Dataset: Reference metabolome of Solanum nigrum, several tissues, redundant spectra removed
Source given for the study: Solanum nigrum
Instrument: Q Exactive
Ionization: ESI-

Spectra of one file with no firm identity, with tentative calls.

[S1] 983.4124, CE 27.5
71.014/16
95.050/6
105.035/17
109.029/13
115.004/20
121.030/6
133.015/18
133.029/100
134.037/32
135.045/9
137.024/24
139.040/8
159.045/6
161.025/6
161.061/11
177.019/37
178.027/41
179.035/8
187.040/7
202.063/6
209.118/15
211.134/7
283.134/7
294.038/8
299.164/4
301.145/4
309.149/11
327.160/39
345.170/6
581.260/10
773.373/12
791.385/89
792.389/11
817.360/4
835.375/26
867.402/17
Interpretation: By mass alone: 139.040 C7H7O3-, 115.004 C4H3O4-, 109.029 C6H5O2-, 95.050 C6H7O-, 71.014 C3H3O2-.

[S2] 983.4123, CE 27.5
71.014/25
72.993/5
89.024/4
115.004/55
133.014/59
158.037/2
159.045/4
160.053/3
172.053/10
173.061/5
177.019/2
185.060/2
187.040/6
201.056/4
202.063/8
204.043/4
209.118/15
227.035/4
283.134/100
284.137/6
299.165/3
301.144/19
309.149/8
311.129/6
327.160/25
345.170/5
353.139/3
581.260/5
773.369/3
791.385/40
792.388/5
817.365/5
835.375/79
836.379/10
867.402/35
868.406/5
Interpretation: By mass alone: 115.004 C4H3O4-, 71.014 C3H3O2-.

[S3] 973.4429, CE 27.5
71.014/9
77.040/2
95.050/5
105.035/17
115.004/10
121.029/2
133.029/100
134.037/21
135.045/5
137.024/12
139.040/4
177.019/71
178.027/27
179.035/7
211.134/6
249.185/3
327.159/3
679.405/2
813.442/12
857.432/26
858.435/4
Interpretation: By mass alone: 137.024 C7H5O3-, 115.004 C4H3O4-, 105.035 C7H5O-, 95.050 C6H7O-, 71.014 C3H3O2-.

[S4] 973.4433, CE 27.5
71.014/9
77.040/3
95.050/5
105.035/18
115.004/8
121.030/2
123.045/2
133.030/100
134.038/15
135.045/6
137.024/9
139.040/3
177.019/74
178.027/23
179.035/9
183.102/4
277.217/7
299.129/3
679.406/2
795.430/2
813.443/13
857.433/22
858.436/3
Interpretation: By mass alone: 137.024 C7H5O3-, 115.004 C4H3O4-, 95.050 C6H7O-, 71.014 C3H3O2-.

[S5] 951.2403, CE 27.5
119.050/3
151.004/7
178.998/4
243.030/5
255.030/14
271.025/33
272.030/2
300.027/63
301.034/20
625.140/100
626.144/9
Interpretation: Tentative composition C42H47O25-.

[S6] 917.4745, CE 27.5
71.014/18 (C3H3O2-)
73.029/3
81.034/3
83.050/6 (C5H7O-)
85.029/5 (C4H5O2-)
87.009/4 (C3H3O3-)
89.024/13 (C3H5O3-)
96.960/2
97.030/5 (C5H5O2-)
101.024/14 (C4H5O3-)
111.081/5 (C7H11O-)
113.025/8 (C5H5O3-)
119.035/4
125.025/4
161.045/2
163.113/5 (C11H15O-)
165.128/5
171.102/5 (C9H15O3-)
179.056/3
197.118/20 (C11H17O3-)
209.118/100 (C12H17O3-)
210.121/3
211.133/5
225.112/2
227.129/16 (C12H19O4-)
235.082/4 (C9H15O7-)
291.196/22
293.213/5 (C18H29O3-)
309.207/68
310.210/4
379.125/3
397.135/40
398.139/2
415.146/14 (C15H27O13-)
607.262/3
689.339/2
Interpretation: Tentative composition C45H73O19-. Estimated probability 0.63.

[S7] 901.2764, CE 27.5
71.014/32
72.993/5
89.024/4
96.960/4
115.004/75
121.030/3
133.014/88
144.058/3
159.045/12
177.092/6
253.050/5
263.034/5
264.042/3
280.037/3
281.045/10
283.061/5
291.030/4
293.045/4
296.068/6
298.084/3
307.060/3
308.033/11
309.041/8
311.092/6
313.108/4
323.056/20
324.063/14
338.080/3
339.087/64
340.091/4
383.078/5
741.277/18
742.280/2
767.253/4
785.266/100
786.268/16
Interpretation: By mass alone: 115.004 C4H3O4-, 72.993 C2HO3-, 71.014 C3H3O2-.

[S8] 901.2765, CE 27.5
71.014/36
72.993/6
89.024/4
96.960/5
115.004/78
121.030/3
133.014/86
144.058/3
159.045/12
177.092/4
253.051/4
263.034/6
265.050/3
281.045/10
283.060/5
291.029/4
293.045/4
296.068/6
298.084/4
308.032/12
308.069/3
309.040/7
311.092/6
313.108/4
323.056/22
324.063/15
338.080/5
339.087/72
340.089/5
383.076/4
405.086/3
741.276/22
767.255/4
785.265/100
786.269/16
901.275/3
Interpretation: By mass alone: 115.004 C4H3O4-, 72.993 C2HO3-, 71.014 C3H3O2-.

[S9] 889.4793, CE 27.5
61.988/8
71.014/14 (C3H3O2-)
73.029/3
83.014/2
85.030/5 (C4H5O2-)
87.009/6 (C3H3O3-)
89.024/14 (C3H5O3-)
96.960/2
97.029/3
101.024/14 (C4H5O3-)
113.024/8 (C5H5O3-)
119.035/4 (C4H7O4-)
125.024/7 (C6H5O3-)
161.045/5
171.102/100 (C9H15O3-)
172.106/4
179.056/2
209.118/2
235.082/7
277.217/66
278.221/4
287.076/2
305.086/2
379.124/16
397.135/44
398.139/3
415.146/8 (C15H27O13-)
551.233/4
569.243/4
657.343/2
675.359/4
Interpretation: Tentative composition C44H73O18-. Estimated probability 0.64.

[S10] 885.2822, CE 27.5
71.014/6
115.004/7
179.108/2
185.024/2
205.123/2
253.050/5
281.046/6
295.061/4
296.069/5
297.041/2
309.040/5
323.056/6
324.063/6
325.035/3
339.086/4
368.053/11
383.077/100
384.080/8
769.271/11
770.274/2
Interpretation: By mass alone: 115.004 C4H3O4-, 71.014 C3H3O2-.

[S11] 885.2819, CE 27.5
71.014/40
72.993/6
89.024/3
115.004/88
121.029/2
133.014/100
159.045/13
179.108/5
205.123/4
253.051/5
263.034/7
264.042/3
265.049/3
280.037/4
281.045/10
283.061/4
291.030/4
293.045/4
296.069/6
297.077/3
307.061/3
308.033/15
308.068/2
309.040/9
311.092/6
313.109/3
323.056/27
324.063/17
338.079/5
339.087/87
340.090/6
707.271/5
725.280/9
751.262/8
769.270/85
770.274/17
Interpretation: By mass alone: 115.004 C4H3O4-, 72.993 C2HO3-, 71.014 C3H3O2-.

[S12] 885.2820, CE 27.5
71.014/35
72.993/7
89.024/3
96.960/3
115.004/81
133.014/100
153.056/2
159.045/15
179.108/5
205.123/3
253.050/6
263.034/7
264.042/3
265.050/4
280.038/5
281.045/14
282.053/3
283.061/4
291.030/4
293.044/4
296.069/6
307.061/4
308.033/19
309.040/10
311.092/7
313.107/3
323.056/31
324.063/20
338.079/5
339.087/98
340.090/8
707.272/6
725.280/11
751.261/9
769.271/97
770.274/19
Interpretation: By mass alone: 115.004 C4H3O4-, 72.993 C2HO3-, 71.014 C3H3O2-.

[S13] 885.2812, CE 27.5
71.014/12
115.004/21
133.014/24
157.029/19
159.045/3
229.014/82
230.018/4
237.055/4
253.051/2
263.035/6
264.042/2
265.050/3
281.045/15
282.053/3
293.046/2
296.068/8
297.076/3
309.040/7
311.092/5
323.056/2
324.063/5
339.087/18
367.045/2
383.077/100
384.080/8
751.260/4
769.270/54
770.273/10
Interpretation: By mass alone: 115.004 C4H3O4-, 71.014 C3H3O2-.

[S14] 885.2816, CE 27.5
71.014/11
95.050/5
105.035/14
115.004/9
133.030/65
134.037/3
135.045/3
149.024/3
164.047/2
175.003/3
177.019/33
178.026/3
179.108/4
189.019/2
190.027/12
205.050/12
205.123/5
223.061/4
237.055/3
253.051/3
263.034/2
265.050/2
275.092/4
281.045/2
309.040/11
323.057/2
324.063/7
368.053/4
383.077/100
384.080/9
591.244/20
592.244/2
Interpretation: By mass alone: 115.004 C4H3O4-, 71.014 C3H3O2-.

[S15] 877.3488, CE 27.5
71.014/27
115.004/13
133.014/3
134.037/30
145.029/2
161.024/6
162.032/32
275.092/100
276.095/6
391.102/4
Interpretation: By mass alone: 115.004 C4H3O4-, 71.014 C3H3O2-.

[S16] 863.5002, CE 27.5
71.014/15 (C3H3O2-)
83.014/2
83.050/4 (C5H7O-)
85.030/4
87.009/4
89.024/13 (C3H5O3-)
97.030/3
101.024/12 (C4H5O3-)
113.024/7 (C5H5O3-)
119.035/4 (C4H7O4-)
125.025/5 (C6H5O3-)
143.035/3
161.045/3
163.113/4 (C11H15O-)
179.056/3
209.118/100 (C12H17O3-)
210.122/5
227.129/12 (C12H19O4-)
235.082/4 (C9H15O7-)
255.233/50
256.237/3
379.125/8 (C15H23O11-)
397.135/37
398.138/2
415.145/8
Interpretation: Tentative composition C43H75O17-. Estimated probability 0.62.
